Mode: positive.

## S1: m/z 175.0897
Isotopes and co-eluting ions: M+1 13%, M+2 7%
  88.0221; 1000 (C3H6NS+ (loss of C4H9NO))
  90.0594; 60
  130.0323; 976 (C5H8NOS+ (loss of C2H7N))
  148.9749; 69
  175.0907; 90 (C7H15N2OS+ (precursor))
Call: Tentatively N,N-dimethylmorpholine-4-carbothioamide, CN(C)C(=S)N1CCOCC1 (C7H14N2OS, [M+H]+). This scan alone may not settle the call. Confidence 0.55. Elutes at 23.6 min. CE 35.
Structure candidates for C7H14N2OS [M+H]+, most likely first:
  N,N-dimethylmorpholine-4-carbothioamide, CN(C)C(=S)N1CCOCC1 (0.55)
  not listed (0.45)

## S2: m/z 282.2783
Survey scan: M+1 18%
  69.0709; 801 (C5H9+)
  71.0864; 226 (C5H11+)
  81.0707; 420 (C6H9+)
  83.0864; 879 (C6H11+)
  95.0864; 310 (C7H11+)
  97.0655; 328 (C6H9O+)
  97.1016; 1000 (C7H13+)
  100.0766; 317 (C5H10NO+)
  109.1018; 352 (C8H13+)
  111.0314; 181
  111.0811; 211 (C7H11O+)
  111.1177; 226 (C8H15+)
  114.0922; 341 (C6H12NO+)
  121.1019; 484 (C9H13+)
  135.1172; 587 (C10H15+)
  137.1678; 204
  139.1114; 190 (C9H15O+)
  154.0737; 260
  184.0238; 204
  185.8580; 242
  220.1393; 266
  247.2415; 274 (C18H31+ (loss of H2O + NH3))
  260.9557; 212
  282.2803; 245 (C18H36NO+ (precursor))
Call: C18H36NO+; most likely C18H35NO as [M+H]+. No structure assigned. Class: Fatty Acyls. Confidence 0.73. Elutes at 23.5 min. CE 35.

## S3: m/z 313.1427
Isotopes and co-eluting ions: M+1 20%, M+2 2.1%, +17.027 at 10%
  91.0316; 20
  91.0547; 1000 (C7H7+)
  91.0750; 13
  91.0807; 12
  149.0233; 432 (C8H5O3+)
  167.0342; 14
  193.1339; 46
  198.1283; 12
  221.1281; 18
  239.1397; 11
  243.1485; 14
Call: Likely Benzyl butyl phthalate, CCCCOC(=O)c1ccccc1C(=O)OCc1ccccc1 or a close isomer (C19H20O4, [M+H]+). Class: Benzene and substituted derivatives. Confidence 0.86. Elutes at 22.9 min. CE 35.
Structure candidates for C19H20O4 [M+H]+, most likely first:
  Benzyl butyl phthalate, CCCCOC(=O)c1ccccc1C(=O)OCc1ccccc1 (0.86)
  not listed (0.14)

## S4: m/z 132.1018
  86.0610; 305 (C4H8NO+ (loss of C2H6O))
  86.0971; 1000 (C5H12N+ (loss of CH2O2))
  96.8807; 247
  111.0623; 223
Call: C6H14NO2+; most likely C6H13NO2 as [M+H]+. No structure assigned. Class: Carboxylic acids and derivatives. Confidence 0.85. The spectrum may be mixed. Elutes at 23.2 min. CE 35.
Structure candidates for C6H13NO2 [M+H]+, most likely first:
  Leucine, CC(C)CC(N)C(=O)O (0.27)
  Isoleucine, CCC(C)C(N)C(=O)O (0.03)
  not listed (0.70)

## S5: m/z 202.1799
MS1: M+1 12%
  62.0608; 79 (C2H8NO+)
  81.0706; 6
  85.0652; 22 (C5H9O+)
  91.0546; 9
  102.0655; 7
  102.0917; 395 (C5H12NO+)
  102.1206; 5
  105.0341; 10
  123.1171; 16 (C9H15+ (loss of C2H9NO2))
  146.1174; 16 (C7H16NO2+ (loss of C4H8))
  184.1121; 9
  202.1801; 1000 (C11H24NO2+ (precursor))
Call: [M+H]+ of C11H23NO2, probably 4-Hydroxy-1-(2-hydroxyethyl)-2,2,6,6-tetramethylpiperidine, CC1(C)CC(O)CC(C)(C)N1CCO. Class: Piperidines. Confidence 0.78. Elutes at 23.2 min. CE 35.
Structure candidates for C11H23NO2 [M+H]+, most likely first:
  4-Hydroxy-1-(2-hydroxyethyl)-2,2,6,6-tetramethylpiperidine, CC1(C)CC(O)CC(C)(C)N1CCO (0.78)
  1-(2-hydroxyethyl)-2,2,5,6-tetramethylpiperidin-4-ol, CC1C(O)CC(C)(C)N(CCO)C1C (0.04)
  1-(2-hydroxyethyl)-2,2,5,5-tetramethylpiperidin-4-ol, CC1(C)CN(CCO)C(C)(C)CC1O (0.04)
  not listed (0.14)

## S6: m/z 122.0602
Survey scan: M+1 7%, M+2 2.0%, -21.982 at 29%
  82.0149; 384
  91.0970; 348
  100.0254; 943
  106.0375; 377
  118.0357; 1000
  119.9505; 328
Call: Ion formula probably C7H8NO+. Much of the strong signal is not assigned to this ion. Elutes at 23.2 min. CE 35.

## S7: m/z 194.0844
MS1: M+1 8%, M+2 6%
  50.9823; 9
  71.0736; 29
  72.0815; 509 (C4H10N+)
  87.0447; 112 (C4H7O2+)
  91.0546; 13
  119.0246; 14
  123.0112; 306 (C3H7O3S+ (loss of C4H9N))
  135.0437; 27
  135.1171; 24
  141.0214; 53
  147.0805; 385
  148.1115; 14
  194.0846; 1000 (C7H16NO3S+ (precursor))
Call: C7H16NO3S+; most likely C7H17NO4S as [M+H-H2O]+. No structure assigned. This scan alone may not settle the call. Confidence 0.71. Elutes at 23.1 min. CE 35.
Structure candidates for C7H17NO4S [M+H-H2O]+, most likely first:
  3-[2-hydroxypropyl(methyl)amino]propane-1-sulfonic acid, CC(O)CN(C)CCCS(=O)(=O)O (0.32)
  not listed (0.68)

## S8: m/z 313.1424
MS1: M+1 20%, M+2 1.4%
  57.8958; 11
  70.8908; 12
  79.8884; 12
  91.0312; 21
  91.0547; 1000 (C7H7+)
  91.0764; 19
  148.1119; 15
  149.0234; 483 (C8H5O3+)
  164.1085; 16
  166.1221; 19
  176.1078; 44
  193.1333; 69
  221.1287; 30
  239.1395; 33
  268.2638; 25
Call: Likely Benzyl butyl phthalate, CCCCOC(=O)c1ccccc1C(=O)OCc1ccccc1 or a close isomer (C19H20O4, [M+H]+). Class: Benzene and substituted derivatives. Confidence 0.86. Elutes at 23.4 min. CE 35.
Structure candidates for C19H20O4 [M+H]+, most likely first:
  Benzyl butyl phthalate, CCCCOC(=O)c1ccccc1C(=O)OCc1ccccc1 (0.86)
  not listed (0.14)

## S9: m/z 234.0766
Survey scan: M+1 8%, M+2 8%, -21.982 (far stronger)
  79.0731; 29
  85.9214; 29
  111.0446; 56 (C6H7O2+)
  112.0740; 96 (C4H11NNaO+)
  129.0551; 40 (C6H9O3+)
  134.9912; 33
  144.9930; 1000 (C3H6NaO3S+ (loss of C4H11NO))
  155.0708; 79
  163.0038; 40
  173.0811; 118
  176.1192; 38
  199.0969; 50
  217.1077; 154
  234.0778; 211 (C7H17NNaO4S+ (precursor))
Call: Tentatively C[N+](C)(CCO)CCCS(=O)(=O)[O-] (C7H17NO4S, [M+Na]+). Class: Organic sulfonic acids and derivatives. Confidence 0.58. Elutes at 23.3 min. CE 35.
Structure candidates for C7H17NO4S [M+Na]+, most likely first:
  C[N+](C)(CCO)CCCS(=O)(=O)[O-] (0.58)
  not listed (0.42)

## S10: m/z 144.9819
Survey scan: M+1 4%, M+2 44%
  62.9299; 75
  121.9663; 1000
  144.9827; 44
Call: Reads as inorganic or metal-containing ion. This scan alone may not settle the call. Confidence 0.78. Elutes at 23.4 min. CE 35.

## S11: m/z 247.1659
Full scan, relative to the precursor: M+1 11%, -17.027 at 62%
  56.0873; 16
  98.9496; 21
  107.0610; 29
  111.0675; 20
  124.0493; 22
  124.0870; 1000 (C6H10N3+)
  124.1205; 25
  148.0873; 72 (C8H10N3+ (loss of C4H9N3))
  165.1136; 30
  187.8703; 22
  189.1148; 28
Call: Ion formula probably C12H19N6+. Confidence 0.74. Elutes at 23.6 min. CE 35.

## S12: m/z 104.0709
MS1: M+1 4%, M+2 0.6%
  57.0343; 190 (C3H5O+ (loss of CH5NO))
  58.0660; 160 (C3H8N+ (loss of CH2O2))
  62.9775; 72
  86.0606; 1000 (C4H8NO+ (loss of H2O))
  87.0451; 81 (C4H7O2+ (loss of NH3))
  104.0710; 866 (C4H10NO2+ (precursor))
Call: Tentatively 3-aminoisobutanoic acid, CC(CN)C(=O)O (C4H9NO2, [M+H]+). Confidence 0.62. Elutes at 23.3 min. CE 35.
Structure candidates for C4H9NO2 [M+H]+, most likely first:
  3-aminoisobutanoic acid, CC(CN)C(=O)O (0.62)
  not listed (0.38)

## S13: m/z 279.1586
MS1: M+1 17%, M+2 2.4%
  57.0707; 37
  108.0528; 15
  148.9740; 13
  149.0233; 1000 (C8H5O3+)
  149.0484; 12
  150.0639; 11
  166.0864; 30
  167.0343; 20
  167.0892; 27
  209.0816; 16
  223.0746; 15
  261.2308; 11
Call: Tentatively Dibutyl phthalate, CCCCOC(=O)c1ccccc1C(=O)OCCCC or a related isomer (C16H22O4, [M+H]+). Class: Benzene and substituted derivatives. Confidence 0.54. Elutes at 23.0 min. CE 35.
Structure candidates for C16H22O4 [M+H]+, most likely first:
  Dibutyl phthalate, CCCCOC(=O)c1ccccc1C(=O)OCCCC (0.54)
  Diisobutyl phthalate, CC(C)COC(=O)c1ccccc1C(=O)OCC(C)C (0.11)
  not listed (0.35)

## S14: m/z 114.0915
  70.0657; 1000 (C4H8N+ (loss of C2H4O))
  84.6342; 182
  88.0763; 556 (C4H10NO+ (loss of C2H2))
  108.7837; 191
Call: C6H12NO+; most likely C6H11NO as [M+H]+. No structure assigned. Confidence 0.86. The spectrum may be mixed. Elutes at 23.6 min. CE 35.
Structure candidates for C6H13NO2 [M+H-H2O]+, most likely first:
  4-(2-Hydroxyethyl)morpholine, OCCN1CCOCC1 (0.16)
  not listed (0.84)

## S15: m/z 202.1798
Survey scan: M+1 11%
  62.0608; 85 (C2H8NO+)
  76.0852; 11
  99.8901; 15
  102.0917; 341 (C5H12NO+)
  123.1163; 18 (C9H15+ (loss of C2H9NO2))
  136.9683; 13
  146.1174; 21 (C7H16NO2+ (loss of C4H8))
  184.0966; 13
  202.1801; 1000 (C11H24NO2+ (precursor))
Call: [M+H]+ of C11H23NO2, probably 4-Hydroxy-1-(2-hydroxyethyl)-2,2,6,6-tetramethylpiperidine, CC1(C)CC(O)CC(C)(C)N1CCO. Class: Piperidines. Confidence 0.78. Elutes at 23.6 min. CE 35.
Structure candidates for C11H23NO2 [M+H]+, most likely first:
  4-Hydroxy-1-(2-hydroxyethyl)-2,2,6,6-tetramethylpiperidine, CC1(C)CC(O)CC(C)(C)N1CCO (0.78)
  1-(2-hydroxyethyl)-2,2,5,6-tetramethylpiperidin-4-ol, CC1C(O)CC(C)(C)N(CCO)C1C (0.04)
  1-(2-hydroxyethyl)-2,2,5,5-tetramethylpiperidin-4-ol, CC1(C)CN(CCO)C(C)(C)CC1O (0.04)
  not listed (0.14)

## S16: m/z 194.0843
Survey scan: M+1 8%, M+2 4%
  52.0163; 20
  71.0735; 52
  72.0815; 571 (C4H10N+)
  78.1062; 22
  87.0445; 207 (C4H7O2+)
  91.0547; 21
  123.0111; 257 (C3H7O3S+ (loss of C4H9N))
  135.0445; 27
  135.1168; 44
  136.0407; 24
  141.0217; 54
  141.8135; 24
  147.0803; 451
  148.1119; 41
  194.0846; 1000 (C7H16NO3S+ (precursor))
Call: C7H16NO3S+; most likely C7H17NO4S as [M+H-H2O]+. No structure assigned. This scan alone may not settle the call. Confidence 0.71. Elutes at 23.5 min. CE 35.
Structure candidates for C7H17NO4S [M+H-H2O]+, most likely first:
  3-[2-hydroxypropyl(methyl)amino]propane-1-sulfonic acid, CC(O)CN(C)CCCS(=O)(=O)O (0.32)
  not listed (0.68)

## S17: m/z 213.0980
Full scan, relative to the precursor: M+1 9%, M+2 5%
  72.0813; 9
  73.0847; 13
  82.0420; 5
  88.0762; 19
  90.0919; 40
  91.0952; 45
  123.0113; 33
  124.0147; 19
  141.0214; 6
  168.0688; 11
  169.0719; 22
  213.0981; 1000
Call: The ion is C7H18NO4S+. Class: Organic sulfonic acids and derivatives. The selected precursor is its M+1 isotope peak. Confidence 0.98. Elutes at 23.3 min. CE 35.

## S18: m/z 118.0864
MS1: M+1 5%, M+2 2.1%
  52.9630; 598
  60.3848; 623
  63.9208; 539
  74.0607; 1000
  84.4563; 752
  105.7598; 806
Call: The ion is C5H12NO2+. Much of the strong signal is not assigned to this ion. Elutes at 23.6 min. CE 35.

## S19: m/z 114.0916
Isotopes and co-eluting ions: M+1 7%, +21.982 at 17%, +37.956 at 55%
  51.2624; 214
  52.2656; 244
  70.0659; 1000 (C4H8N+ (loss of C2H4O))
  88.0765; 550 (C4H10NO+ (loss of C2H2))
  89.8251; 320
  99.5845; 263
Call: C6H12NO+; most likely C6H11NO as [M+H]+. No structure assigned. Confidence 0.86. Elutes at 23.2 min. CE 35.
Structure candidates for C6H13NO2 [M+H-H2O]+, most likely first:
  4-(2-Hydroxyethyl)morpholine, OCCN1CCOCC1 (0.16)
  not listed (0.84)

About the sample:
Sample origin: Mus musculus
Instrument: Thermo Q Exactive Orbitrap
Health: normal pregnancy (euglycemic)
Time: embryonic day 10
Material: fetal brain
Genotype: wild type dam
Treatment: 13C-glucose infusion of dam for 3 hours
This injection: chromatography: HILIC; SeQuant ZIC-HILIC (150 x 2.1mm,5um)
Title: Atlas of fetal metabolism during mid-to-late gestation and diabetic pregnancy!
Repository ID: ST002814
